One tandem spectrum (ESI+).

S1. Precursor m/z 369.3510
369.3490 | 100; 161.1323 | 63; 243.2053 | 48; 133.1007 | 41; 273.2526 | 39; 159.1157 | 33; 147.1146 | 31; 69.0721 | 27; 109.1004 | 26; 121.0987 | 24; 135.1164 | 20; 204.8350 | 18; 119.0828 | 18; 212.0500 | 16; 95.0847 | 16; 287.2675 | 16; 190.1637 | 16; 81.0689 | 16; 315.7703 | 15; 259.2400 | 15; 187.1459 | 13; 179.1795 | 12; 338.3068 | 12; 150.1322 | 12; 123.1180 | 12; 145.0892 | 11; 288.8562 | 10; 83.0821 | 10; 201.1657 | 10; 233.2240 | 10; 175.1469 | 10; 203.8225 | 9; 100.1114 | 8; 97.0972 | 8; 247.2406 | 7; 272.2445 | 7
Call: [M+H-H2O]+ of C27H46O; a weak lead is Cholesterol, CC(C)CCCC(C)C1CCC2C3CC=C4CC(O)CCC4(C)C3CCC12C or something close to it.

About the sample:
Species: Homo sapiens
Acquired on: 6545 Q-TOF LC/MS
Data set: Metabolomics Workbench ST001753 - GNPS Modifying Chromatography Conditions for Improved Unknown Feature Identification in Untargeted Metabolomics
